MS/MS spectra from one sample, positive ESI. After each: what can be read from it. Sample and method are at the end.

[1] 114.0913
strong (>30%): 114.0914 [C6H12NO+ (precursor)]
medium (5-30%): 72.9371 90.9478 79.0542 [C6H7+] 69.0699 [C5H9+] 55.0544 [C4H7+] 96.0809 [C6H10N+] 97.1012
weak (<5%): 68.0497 [C4H6N+] 97.0644 [C6H9O+] 67.0543 [C5H7+] 103.8532 58.9596
Annotation?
The ion is C6H12NO+. Confidence 1.00. The spectrum may be mixed. Retention time: 2.2 min. Collision energy 57.

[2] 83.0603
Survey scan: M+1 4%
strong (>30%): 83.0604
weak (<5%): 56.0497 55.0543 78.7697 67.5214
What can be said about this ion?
Ion C4H7N2+, likely [M+H]+ of C4H6N2; structure open. Retention time: 2.3 min. Collision energy 57.

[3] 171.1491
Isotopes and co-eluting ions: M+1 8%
strong (>30%): 171.1495 [C9H19N2O+ (precursor)] 72.0444 [C3H6NO+] 89.0709 [C3H9N2O+] 55.0544 [C4H7+]
medium (5-30%): 88.9081 147.9452 83.0855 [C6H11+] 72.9370 129.9342 57.0702 [C4H9+] 80.9836
Which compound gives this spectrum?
[M+H]+ of C9H18N2O, probably 3-Cyclohexyl-1,1-dimethylurea, CN(C)C(=O)NC1CCCCC1. Confidence 0.71. Retention time: 2.3 min. Collision energy 57.
Chance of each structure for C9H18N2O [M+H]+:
3-Cyclohexyl-1,1-dimethylurea, CN(C)C(=O)NC1CCCCC1, p=71%
not listed, p=29%

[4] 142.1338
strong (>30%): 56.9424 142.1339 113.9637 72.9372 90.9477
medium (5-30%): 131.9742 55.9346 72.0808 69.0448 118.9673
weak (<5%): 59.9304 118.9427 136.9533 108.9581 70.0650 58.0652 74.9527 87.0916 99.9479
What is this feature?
Likely inorganic or metal-containing ion. Confidence 0.80. The spectrum may be mixed. Retention time: 2.3 min. Collision energy 57.

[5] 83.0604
strong (>30%): 83.0604 [C4H7N2+ (precursor)]
weak (<5%): 56.0497 [C3H6N+] 62.7372
What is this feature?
Ion C4H7N2+, likely [M+H]+ of C4H6N2; structure open. This scan alone may not settle the call. Confidence 0.76. Retention time: 2.3 min. Collision energy 57.
Chance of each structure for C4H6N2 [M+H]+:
Fomepizole, Cc1cn[nH]c1, p=13%
1-Methylimidazole, Cn1ccnc1, p=4%
not listed, p=83%

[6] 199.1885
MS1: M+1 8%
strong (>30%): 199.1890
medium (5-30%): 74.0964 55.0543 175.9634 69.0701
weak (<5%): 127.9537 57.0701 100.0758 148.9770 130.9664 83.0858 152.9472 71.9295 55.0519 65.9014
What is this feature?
[M+H]+ of C12H23NO, probably Azacyclotridecan-2-one, O=C1CCCCCCCCCCCN1. The selected precursor is its M+1 isotope peak. Confidence 0.72. Retention time: 2.4 min. Collision energy 57.

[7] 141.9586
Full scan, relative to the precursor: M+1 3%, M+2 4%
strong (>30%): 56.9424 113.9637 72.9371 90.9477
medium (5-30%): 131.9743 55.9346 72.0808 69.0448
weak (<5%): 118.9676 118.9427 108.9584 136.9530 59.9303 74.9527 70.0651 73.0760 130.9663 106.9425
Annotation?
Likely inorganic or metal-containing ion. Confidence 0.80. Retention time: 2.4 min. Collision energy 57.

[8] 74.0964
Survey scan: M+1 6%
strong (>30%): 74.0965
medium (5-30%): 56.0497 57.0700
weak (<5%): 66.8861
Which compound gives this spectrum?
The ion is C4H12N+. Possibly formed in the source. Retention time: 2.4 min. Collision energy 57.

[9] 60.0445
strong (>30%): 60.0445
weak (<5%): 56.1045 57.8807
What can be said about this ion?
The ion is C2H6NO+. Possibly formed in the source. Retention time: 2.4 min. Collision energy 57.

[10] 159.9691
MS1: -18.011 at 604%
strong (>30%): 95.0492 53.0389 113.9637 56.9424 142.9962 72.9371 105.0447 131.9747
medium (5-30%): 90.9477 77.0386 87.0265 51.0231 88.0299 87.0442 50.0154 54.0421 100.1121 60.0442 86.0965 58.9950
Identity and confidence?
Likely iron adduct ion: FeC3H6NO3+. Confidence 0.97. Retention time: 2.4 min. Collision energy 57.

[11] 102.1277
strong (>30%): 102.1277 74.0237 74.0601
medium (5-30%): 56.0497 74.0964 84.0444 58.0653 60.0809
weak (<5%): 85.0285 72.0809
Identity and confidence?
The ion is C6H16N+. The spectrum may be mixed. Retention time: 2.4 min. Collision energy 57.

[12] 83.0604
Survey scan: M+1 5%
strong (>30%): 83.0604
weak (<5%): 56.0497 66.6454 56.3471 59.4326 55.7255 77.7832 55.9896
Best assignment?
The ion is C4H7N2+. This scan alone may not settle the call. Retention time: 2.4 min. Collision energy 57.

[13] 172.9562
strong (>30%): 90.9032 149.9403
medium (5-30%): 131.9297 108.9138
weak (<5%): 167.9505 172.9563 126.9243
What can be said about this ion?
Likely inorganic or metal-containing ion. Confidence 0.80. Retention time: 2.4 min. Collision energy 57.

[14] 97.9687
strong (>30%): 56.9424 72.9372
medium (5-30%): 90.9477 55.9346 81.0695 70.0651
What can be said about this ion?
Likely inorganic or metal-containing ion. Confidence 0.80. Retention time: 2.4 min. Collision energy 57.

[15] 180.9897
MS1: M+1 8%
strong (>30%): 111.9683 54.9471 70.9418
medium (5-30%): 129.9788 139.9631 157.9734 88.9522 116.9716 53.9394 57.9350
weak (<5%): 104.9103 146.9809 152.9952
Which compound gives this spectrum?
Likely inorganic or metal-containing ion. Confidence 0.80. Retention time: 2.4 min. Collision energy 57.

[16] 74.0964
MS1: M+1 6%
strong (>30%): 74.0964 [C4H12N+ (precursor)]
medium (5-30%): 57.0700 [C4H9+]
weak (<5%): 56.0498
What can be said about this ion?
The ion is C4H12N+. Class: Organonitrogen compounds. Possibly formed in the source. Confidence 1.00. Retention time: 2.4 min. Collision energy 57.

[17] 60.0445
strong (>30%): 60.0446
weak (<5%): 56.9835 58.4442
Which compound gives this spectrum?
The ion is C2H6NO+. Possibly formed in the source. Retention time: 2.4 min. Collision energy 57.

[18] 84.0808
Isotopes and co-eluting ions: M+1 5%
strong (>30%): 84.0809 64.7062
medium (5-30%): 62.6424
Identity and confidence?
The ion is C5H10N+. This scan alone may not settle the call. Retention time: 2.5 min. Collision energy 57.

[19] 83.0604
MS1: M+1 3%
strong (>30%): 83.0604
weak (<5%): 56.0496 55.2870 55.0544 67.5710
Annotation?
Ion C4H7N2+, likely [M+H]+ of C4H6N2; structure open. Retention time: 2.5 min. Collision energy 57.

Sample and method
Species: Homo sapiens
Acquired on: Thermo Q Exactive HF hybrid Orbitrap
Strain: A549
Time: 4 days
Treatment: mock infection (DMEM only)
Material: A549 cells
Sample: genotype: Human
Project: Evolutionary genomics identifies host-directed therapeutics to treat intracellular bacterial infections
